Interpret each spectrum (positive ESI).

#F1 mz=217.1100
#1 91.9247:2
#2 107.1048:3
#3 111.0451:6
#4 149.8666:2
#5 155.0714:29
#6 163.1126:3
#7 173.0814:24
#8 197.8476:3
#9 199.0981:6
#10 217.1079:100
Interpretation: By mass alone: 163.1126 C11H15O+, 155.0714 C8H11O3+, 111.0451 C6H7O2+. No formula scored well. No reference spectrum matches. RT 83 s.

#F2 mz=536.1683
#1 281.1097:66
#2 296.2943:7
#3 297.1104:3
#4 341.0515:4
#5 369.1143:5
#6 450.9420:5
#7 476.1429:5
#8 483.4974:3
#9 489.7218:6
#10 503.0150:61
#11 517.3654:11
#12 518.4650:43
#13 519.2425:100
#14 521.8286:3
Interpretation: Reads as siloxane background ion. A better scan would help confirm this. Confidence 0.93. RT 87 s.

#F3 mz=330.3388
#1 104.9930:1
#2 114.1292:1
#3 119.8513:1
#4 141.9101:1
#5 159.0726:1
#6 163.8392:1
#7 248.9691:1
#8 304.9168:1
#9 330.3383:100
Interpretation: Ion formula probably C20H44NO2+. RT 90 s.

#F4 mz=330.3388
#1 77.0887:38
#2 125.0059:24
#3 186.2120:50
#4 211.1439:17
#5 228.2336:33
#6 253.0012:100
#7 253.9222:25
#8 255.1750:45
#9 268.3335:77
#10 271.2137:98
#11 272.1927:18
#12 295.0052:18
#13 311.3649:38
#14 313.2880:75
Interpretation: Composition C20H44NO2+; not identified further. A better scan would help confirm this. Some main peaks are unassigned, so the spectrum may be mixed. RT 90 s.

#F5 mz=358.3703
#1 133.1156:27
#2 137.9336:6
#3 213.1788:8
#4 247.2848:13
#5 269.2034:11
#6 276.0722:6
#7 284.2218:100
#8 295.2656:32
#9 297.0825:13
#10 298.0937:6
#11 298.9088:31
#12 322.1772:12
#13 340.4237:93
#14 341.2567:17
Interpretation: Ion formula probably C22H48NO2+. A better scan would help confirm this. Some main peaks are unassigned, so the spectrum may be mixed. RT 94 s.

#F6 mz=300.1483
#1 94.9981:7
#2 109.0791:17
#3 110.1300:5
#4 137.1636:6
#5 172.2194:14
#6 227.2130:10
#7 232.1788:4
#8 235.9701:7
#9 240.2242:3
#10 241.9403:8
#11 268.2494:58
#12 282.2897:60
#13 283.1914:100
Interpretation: Ion formula probably C14H23ClN3O2+. A better scan would help confirm this. Some main peaks are unassigned, so the spectrum may be mixed. RT 99 s.

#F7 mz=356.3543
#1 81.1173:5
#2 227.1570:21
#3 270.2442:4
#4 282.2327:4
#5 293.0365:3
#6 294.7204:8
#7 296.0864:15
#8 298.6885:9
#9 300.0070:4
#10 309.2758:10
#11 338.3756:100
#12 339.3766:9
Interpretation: Ion formula probably C22H46NO2+. Some main peaks are unassigned, so the spectrum may be mixed. RT 99 s.

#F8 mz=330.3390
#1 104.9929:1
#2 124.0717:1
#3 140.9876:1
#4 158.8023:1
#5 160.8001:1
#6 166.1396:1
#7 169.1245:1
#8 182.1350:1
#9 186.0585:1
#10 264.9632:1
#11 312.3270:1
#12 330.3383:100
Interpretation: Ion formula probably C20H44NO2+. A better scan would help confirm this. RT 101 s.

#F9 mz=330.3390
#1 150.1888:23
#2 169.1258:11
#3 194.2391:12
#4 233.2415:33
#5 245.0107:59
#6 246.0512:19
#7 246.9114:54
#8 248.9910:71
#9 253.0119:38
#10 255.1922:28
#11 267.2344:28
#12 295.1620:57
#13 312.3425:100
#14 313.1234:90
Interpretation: Composition C20H44NO2+; not identified further. A better scan would help confirm this. Some main peaks are unassigned, so the spectrum may be mixed. RT 101 s.

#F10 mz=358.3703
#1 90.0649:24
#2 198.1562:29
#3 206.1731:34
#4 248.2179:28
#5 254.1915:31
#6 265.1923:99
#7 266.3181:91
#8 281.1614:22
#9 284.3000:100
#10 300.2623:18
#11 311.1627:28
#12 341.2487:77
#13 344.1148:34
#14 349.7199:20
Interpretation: Ion formula probably C22H48NO2+. A better scan would help confirm this. Some main peaks are unassigned, so the spectrum may be mixed. RT 104 s.

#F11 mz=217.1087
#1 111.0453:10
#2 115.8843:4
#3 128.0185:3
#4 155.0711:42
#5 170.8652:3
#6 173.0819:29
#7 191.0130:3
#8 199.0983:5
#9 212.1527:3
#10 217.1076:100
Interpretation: Losses from the precursor: H2O to 199.0983. Candidate ion formulas, none certain: C10H17O5+ (score 0.71, explains 45%). The first would be C10H16O5 as [M+H]+. If C10H17O5+: fragments: 199.0983 C10H15O4+, 173.0819 C8H13O4+, 155.0711 C8H11O3+, 111.0453 C6H7O2+. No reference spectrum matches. RT 104 s.

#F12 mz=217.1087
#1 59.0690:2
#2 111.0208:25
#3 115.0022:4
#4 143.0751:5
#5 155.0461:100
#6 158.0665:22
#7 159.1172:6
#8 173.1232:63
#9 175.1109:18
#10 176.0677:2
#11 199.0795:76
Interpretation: By mass alone: 159.1172 C12H15+. No formula scored well. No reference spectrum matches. RT 105 s.

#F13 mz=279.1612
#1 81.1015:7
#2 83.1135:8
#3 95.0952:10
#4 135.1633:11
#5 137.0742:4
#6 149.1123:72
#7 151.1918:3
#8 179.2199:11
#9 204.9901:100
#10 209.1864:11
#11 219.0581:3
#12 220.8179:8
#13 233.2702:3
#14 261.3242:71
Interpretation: Ion formula probably C16H23O4+. A better scan would help confirm this. Some main peaks are unassigned, so the spectrum may be mixed. RT 107 s.

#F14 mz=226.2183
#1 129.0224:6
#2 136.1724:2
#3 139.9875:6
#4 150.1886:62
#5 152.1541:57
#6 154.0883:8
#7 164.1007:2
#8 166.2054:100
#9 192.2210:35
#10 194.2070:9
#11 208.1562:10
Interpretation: Ion formula probably C14H28NO+. A better scan would help confirm this. Some main peaks are unassigned, so the spectrum may be mixed. RT 107 s.

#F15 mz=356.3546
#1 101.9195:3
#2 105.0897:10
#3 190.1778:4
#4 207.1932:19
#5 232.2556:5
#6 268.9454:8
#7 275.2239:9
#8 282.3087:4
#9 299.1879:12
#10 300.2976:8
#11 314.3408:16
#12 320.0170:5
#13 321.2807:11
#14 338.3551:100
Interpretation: Ion formula probably C22H46NO2+. Some main peaks are unassigned, so the spectrum may be mixed. RT 110 s.

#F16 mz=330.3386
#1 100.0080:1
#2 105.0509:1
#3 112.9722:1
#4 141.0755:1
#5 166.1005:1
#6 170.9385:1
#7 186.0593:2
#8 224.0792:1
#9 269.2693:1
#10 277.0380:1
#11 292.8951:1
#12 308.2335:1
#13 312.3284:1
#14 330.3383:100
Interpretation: Ion formula probably C20H44NO2+. A better scan would help confirm this. RT 112 s.

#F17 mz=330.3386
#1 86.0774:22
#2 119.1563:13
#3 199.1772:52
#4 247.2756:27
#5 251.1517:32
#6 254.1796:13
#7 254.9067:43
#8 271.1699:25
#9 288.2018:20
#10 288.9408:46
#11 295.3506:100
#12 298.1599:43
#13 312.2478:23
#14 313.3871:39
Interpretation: Ion formula probably C20H44NO2+. Some main peaks are unassigned, so the spectrum may be mixed. RT 112 s.

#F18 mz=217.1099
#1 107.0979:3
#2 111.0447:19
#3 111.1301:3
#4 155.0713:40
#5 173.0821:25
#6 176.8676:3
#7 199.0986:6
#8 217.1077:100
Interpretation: Losses from the precursor: H2O to 199.0986. By mass alone: 173.0821 C8H13O4+, 155.0713 C8H11O3+. No formula scored well. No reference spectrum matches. RT 115 s.

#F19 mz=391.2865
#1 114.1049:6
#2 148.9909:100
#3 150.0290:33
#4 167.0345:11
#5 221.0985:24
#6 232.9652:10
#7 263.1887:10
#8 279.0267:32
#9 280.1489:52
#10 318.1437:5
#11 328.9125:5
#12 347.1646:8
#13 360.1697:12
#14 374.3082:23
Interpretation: Ion formula probably C24H39O4+. A better scan would help confirm this. Some main peaks are unassigned, so the spectrum may be mixed. RT 116 s.

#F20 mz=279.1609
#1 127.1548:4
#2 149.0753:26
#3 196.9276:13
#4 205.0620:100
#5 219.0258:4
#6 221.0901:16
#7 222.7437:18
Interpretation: Ion formula probably C16H23O4+. A better scan would help confirm this. Some main peaks are unassigned, so the spectrum may be mixed. RT 118 s.

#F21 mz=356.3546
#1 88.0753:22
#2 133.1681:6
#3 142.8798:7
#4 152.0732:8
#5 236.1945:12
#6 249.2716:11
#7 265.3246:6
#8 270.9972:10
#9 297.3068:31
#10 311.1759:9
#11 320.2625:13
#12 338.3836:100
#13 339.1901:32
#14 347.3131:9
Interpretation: Ion formula probably C22H46NO2+. Some main peaks are unassigned, so the spectrum may be mixed. RT 121 s.

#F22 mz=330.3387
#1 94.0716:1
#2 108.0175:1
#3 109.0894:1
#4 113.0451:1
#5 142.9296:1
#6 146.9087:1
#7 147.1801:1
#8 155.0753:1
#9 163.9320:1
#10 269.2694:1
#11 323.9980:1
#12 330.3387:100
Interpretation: Ion formula probably C20H44NO2+. A better scan would help confirm this. RT 122 s.

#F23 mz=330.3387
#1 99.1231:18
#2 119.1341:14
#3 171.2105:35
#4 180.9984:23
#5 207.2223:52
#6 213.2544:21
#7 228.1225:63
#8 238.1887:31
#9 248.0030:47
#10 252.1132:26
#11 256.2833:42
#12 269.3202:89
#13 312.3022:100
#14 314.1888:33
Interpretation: Ion formula probably C20H44NO2+. Some main peaks are unassigned, so the spectrum may be mixed. RT 123 s.

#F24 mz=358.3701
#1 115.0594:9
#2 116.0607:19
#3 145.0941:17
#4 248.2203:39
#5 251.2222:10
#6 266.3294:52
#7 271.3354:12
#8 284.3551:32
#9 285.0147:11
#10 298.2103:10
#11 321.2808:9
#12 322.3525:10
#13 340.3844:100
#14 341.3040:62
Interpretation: Ion formula probably C22H48NO2+. Some main peaks are unassigned, so the spectrum may be mixed. RT 126 s.

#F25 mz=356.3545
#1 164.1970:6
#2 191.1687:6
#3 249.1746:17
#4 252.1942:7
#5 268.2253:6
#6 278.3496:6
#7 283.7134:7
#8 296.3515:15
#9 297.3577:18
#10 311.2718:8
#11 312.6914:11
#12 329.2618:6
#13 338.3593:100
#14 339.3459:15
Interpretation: Ion formula probably C22H46NO2+. Some main peaks are unassigned, so the spectrum may be mixed. RT 131 s.

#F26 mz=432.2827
#1 91.8975:4
#2 133.0867:100 "C6H13O3+"
#3 177.1127:24 "C8H17O4+"
#4 261.9445:4
#5 324.0055:4
#6 394.2291:4
#7 396.0874:4
#8 402.6923:4
#9 415.2555:10 "C18H39O10+ loss of NH3"
Interpretation: [M+NH4]+ of C18H38O10, probably Nonaethylene glycol, OCCOCCOCCOCCOCCOCCOCCOCCOCCO. Confidence 0.90. RT 136 s.
Candidates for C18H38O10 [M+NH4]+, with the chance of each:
Nonaethylene glycol, OCCOCCOCCOCCOCCOCCOCCOCCOCCO 90%
other 10%

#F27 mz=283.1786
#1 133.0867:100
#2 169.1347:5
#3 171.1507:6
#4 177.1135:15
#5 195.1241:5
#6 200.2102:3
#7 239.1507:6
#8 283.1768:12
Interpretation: By mass alone: 171.1507 C9H19N2O+, 133.0867 C6H13O3+. Often a marker: 133.0867 (polyethylene glycol unit); isomers are possible. No formula scored well. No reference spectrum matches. RT 145 s.

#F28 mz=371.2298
#1 133.0869:100 "C6H13O3+"
#2 137.8560:6
#3 139.0690:6
#4 172.9399:7
#5 177.1131:20 "C8H17O4+"
#6 178.9810:7
#7 179.0420:8
#8 188.9179:8
#9 194.8056:7
#10 203.2139:7
#11 243.9491:8
#12 268.2658:14
#13 298.3080:8
#14 308.7473:7
Interpretation: Ion formula probably C16H35O9+. Confidence 0.81. RT 145 s.

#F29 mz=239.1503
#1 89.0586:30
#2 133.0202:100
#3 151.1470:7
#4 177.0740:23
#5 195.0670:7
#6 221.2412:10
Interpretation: Composition C10H23O6+; not identified further. A better scan would help confirm this. Some main peaks are unassigned, so the spectrum may be mixed. RT 151 s.

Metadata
Organism: Homo sapiens
Mass spectrometer: LTQ Orbitrap Velos
Study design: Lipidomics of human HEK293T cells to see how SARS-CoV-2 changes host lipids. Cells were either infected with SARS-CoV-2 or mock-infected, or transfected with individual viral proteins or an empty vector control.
This injection: time: 48 h; material: cells; treatment: viral protein NSP2 plasmid; strain: HEK293T
Study: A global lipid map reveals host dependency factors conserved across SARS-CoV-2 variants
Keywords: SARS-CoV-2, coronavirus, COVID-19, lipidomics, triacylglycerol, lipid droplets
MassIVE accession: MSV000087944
